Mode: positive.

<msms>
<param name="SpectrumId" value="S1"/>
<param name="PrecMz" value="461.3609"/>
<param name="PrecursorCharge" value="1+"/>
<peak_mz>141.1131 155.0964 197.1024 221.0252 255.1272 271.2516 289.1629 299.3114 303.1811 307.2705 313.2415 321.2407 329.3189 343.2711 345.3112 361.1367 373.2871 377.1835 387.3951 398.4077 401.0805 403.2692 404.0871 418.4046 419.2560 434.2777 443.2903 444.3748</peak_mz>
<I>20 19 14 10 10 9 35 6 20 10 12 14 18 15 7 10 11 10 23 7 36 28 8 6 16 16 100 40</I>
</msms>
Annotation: Precursor loses C5H8O4 to 329.3189. Low-mass fragments fit 141.1131 C6H13N4+. Observed at 4931 s.

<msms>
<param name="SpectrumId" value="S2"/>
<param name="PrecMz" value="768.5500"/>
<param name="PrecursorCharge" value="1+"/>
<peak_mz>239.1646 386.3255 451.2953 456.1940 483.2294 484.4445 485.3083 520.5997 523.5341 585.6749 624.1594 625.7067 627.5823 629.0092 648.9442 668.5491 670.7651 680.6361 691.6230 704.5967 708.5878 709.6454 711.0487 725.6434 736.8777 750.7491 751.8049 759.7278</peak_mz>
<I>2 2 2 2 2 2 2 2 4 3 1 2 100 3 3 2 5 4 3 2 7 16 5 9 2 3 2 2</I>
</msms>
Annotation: Best ion formula, uncertain: C43H79NO8P+. Observed at 4925 s.

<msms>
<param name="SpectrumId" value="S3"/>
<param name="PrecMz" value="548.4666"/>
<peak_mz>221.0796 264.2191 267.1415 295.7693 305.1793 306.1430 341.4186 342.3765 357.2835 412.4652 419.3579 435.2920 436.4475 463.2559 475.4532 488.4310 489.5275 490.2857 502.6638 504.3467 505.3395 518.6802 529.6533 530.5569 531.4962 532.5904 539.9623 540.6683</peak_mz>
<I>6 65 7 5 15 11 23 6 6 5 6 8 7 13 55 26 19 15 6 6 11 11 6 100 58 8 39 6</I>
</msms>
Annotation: Best ion formula, uncertain: C34H62NO4+. A better scan would help confirm this. Some main peaks are unassigned, so the spectrum may be mixed. Observed at 4951 s.

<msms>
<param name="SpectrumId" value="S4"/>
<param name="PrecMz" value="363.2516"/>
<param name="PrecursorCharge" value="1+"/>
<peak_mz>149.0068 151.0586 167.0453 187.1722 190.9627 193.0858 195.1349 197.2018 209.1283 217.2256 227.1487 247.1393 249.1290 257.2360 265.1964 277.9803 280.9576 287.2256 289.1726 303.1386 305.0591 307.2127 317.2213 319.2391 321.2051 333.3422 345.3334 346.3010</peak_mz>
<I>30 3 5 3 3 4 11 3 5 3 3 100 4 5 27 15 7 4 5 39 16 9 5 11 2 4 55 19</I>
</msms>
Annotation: Best ion formula, uncertain: C22H35O4+. Some main peaks are unassigned, so the spectrum may be mixed. Observed at 4936 s.

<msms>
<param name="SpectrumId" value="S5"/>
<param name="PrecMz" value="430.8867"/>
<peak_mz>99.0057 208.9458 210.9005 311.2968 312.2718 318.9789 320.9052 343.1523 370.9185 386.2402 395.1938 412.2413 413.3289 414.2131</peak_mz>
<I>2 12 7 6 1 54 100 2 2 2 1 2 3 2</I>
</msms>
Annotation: Likely inorganic or metal-containing ion. Observed at 4946 s.

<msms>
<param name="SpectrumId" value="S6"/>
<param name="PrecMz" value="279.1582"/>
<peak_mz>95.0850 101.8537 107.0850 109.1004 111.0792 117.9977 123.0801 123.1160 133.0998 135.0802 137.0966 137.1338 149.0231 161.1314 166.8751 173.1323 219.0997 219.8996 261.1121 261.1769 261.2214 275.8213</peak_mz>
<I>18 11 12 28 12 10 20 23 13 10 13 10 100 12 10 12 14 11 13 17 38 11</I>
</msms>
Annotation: Ion C16H23O4+, likely [M+H]+ of C16H22O4; structure open. Likely class: Benzene and substituted derivatives. Observed at 4932 s.
Peak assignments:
- 173.1323: C13H17+
- 161.1314: C12H17+
- 149.0231: C8H5O3+
- 137.0966: C9H13O+
- 135.0802: C9H11O+
- 123.1160: C9H15+
- 123.0801: C8H11O+
- 109.1004: C8H13+
- 107.0850: C8H11+
- 95.0850: C7H11+
Possible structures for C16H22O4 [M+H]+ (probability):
- Dibutyl phthalate, CCCCOC(=O)c1ccccc1C(=O)OCCCC, p=9%
- 2-Methyl butyl propyl phthalate, CCCOC(=O)c1ccccc1C(=O)OCC(C)CC, p=3%
- something else, p=88%

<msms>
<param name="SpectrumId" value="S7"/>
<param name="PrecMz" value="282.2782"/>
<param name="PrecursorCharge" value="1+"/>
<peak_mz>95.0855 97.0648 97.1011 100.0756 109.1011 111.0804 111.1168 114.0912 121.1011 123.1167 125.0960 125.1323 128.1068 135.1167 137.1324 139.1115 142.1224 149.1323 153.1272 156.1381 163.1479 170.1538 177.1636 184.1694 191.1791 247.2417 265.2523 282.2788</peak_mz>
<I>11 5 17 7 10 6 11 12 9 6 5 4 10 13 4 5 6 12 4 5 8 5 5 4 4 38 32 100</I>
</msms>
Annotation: Tentatively the lipid FA 18:1 amide (C18H35NO, [M+H]+). Observed at 4970 s.
Peak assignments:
- 282.2788: C18H36NO+ (precursor)
- 265.2523: C18H33O+ loss of NH3
- 247.2417: C18H31+ loss of H2O + NH3
- 184.1694: C11H22NO+ loss of C7H14
- 170.1538: C10H20NO+
- 156.1381: C9H18NO+
- 153.1272: C10H17O+
- 149.1323: C11H17+
- 142.1224: C8H16NO+
- 139.1115: C9H15O+
- 137.1324: C10H17+
- 135.1167: C10H15+
- 128.1068: C7H14NO+
- 125.1323: C9H17+
- 125.0960: C8H13O+
- 123.1167: C9H15+
- 121.1011: C9H13+
- 114.0912: C6H12NO+
- 111.1168: C8H15+
- 111.0804: C7H11O+
- 109.1011: C8H13+
- 100.0756: C5H10NO+
- 97.1011: C7H13+
- 97.0648: C6H9O+
- 95.0855: C7H11+

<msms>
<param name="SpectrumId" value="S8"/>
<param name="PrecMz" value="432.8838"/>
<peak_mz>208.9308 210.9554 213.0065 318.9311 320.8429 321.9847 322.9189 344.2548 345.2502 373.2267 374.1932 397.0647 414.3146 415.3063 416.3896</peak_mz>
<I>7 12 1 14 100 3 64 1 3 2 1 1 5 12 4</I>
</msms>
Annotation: Likely inorganic or metal-containing ion. Observed at 4947 s.

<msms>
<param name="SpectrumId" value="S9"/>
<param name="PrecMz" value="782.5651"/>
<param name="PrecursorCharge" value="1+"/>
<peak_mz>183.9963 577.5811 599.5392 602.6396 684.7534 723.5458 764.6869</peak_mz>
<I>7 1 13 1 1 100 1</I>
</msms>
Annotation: Composition C42H82NNaO8P+; not identified further. A better scan would help confirm this. Some main peaks are unassigned, so the spectrum may be mixed. Observed at 4968 s.

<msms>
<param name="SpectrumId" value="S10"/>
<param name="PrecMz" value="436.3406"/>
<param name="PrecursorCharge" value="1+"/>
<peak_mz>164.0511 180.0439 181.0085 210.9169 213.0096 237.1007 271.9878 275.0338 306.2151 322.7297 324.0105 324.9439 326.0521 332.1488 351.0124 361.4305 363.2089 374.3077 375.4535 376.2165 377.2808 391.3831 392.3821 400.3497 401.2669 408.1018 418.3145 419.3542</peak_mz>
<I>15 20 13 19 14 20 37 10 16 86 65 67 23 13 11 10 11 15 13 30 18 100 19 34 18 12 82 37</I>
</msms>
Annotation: Best ion formula, uncertain: C26H46NO4+. Some main peaks are unassigned, so the spectrum may be mixed. Observed at 4949 s.

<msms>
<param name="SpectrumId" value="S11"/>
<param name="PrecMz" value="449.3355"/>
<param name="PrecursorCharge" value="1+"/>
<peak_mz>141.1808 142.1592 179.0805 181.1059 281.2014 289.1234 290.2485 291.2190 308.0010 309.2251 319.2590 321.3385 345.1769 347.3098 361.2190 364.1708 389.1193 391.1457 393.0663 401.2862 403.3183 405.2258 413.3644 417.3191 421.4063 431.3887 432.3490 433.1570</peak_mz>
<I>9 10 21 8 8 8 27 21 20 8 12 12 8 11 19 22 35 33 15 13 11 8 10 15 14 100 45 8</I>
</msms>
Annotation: Best ion formula, uncertain: C26H45N2O4+. A better scan would help confirm this. Observed at 4962 s.

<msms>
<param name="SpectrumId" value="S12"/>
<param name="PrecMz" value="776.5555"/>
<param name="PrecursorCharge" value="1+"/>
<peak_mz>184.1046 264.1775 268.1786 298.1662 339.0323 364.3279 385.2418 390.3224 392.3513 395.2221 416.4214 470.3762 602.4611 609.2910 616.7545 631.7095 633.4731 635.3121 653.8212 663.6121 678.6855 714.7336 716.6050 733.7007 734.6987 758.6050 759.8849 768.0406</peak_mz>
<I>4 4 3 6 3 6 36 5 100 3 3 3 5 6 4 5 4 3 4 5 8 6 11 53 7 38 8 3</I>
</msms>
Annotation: Tentatively the lipid PE 40:5 (C45H80NO8P, [M+H-H2O]+). Observed at 4932 s.

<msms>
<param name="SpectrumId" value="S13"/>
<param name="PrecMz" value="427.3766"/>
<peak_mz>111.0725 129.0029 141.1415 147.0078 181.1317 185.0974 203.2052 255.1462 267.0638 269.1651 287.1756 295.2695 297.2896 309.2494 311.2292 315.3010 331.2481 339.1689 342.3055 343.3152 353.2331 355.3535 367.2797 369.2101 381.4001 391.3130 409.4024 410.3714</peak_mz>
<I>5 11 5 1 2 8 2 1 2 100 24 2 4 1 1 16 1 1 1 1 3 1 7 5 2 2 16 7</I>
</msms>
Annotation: Composition C26H51O4+; not identified further. A better scan would help confirm this. Some main peaks are unassigned, so the spectrum may be mixed. Observed at 4960 s.

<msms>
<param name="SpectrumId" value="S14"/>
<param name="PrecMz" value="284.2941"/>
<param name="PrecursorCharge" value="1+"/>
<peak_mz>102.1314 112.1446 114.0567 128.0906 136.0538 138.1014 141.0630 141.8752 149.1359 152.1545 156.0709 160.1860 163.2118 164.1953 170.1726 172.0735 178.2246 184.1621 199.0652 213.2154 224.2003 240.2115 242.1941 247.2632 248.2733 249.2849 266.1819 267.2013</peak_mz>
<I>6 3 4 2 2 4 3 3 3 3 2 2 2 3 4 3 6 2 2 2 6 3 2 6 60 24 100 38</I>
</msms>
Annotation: Best ion formula, uncertain: C18H38NO+. Observed at 4979 s.

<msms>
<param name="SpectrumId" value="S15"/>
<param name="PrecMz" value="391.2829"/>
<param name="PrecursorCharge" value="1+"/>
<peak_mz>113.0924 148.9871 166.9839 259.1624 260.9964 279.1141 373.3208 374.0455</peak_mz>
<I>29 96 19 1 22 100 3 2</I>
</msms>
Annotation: Best ion formula, uncertain: C24H39O4+. A better scan would help confirm this. Some main peaks are unassigned, so the spectrum may be mixed. Observed at 4938 s.

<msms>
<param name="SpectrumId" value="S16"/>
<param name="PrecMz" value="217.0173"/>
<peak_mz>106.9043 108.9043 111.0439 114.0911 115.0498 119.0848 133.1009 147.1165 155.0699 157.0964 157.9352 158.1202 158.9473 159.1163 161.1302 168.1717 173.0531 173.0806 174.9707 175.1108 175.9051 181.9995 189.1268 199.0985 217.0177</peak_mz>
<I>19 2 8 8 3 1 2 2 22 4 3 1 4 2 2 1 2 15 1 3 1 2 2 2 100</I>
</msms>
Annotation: Low-mass fragments fit 111.0439 C6H7O2+. Observed at 4925 s.

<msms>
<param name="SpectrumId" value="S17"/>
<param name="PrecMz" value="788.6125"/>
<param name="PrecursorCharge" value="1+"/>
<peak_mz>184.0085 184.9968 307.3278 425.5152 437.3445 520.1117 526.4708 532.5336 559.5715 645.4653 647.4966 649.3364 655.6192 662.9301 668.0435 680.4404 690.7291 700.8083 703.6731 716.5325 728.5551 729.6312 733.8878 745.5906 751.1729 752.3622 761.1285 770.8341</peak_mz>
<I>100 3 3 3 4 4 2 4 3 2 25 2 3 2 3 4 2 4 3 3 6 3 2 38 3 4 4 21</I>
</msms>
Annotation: Best ion formula, uncertain: C44H87NO8P+. Observed at 4956 s.

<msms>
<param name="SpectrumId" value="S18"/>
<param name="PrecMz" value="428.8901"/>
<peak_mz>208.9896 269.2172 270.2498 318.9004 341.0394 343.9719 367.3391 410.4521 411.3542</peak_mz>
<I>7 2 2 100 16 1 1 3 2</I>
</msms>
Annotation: Likely inorganic or metal-containing ion. A better scan would help confirm this. Observed at 4958 s.

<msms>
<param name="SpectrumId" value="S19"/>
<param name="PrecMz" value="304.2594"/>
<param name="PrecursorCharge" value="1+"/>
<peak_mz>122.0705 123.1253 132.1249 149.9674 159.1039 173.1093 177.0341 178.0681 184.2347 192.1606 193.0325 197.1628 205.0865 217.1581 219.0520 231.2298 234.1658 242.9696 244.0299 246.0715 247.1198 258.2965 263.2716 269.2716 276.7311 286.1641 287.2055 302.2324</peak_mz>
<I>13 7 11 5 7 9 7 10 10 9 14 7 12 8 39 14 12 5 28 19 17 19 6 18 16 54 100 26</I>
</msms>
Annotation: Composition C18H35NNaO+; not identified further. Another ion of the same compound would help confirm this. Observed at 4927 s.

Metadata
Organism: Mus musculus
Instrument: LTQ Orbitrap Velos
Preparation in this study: MPLEx chloroform/methanol extraction of homogenized cortex, lipid phase analysed by reversed-phase LC-MS/MS (C18 HSS T3 150 mm column), positive mode, LTQ Orbitrap Velos.
This injection: method: LC-MS/MS lipidomics, positive mode, C18 150 mm; time: 4 days; material: brain cortex; extract: MPLEx chloroform/methanol, lipid phase; treatment: West Nile virus E218A mutant; strain: C57BL/6J
Project: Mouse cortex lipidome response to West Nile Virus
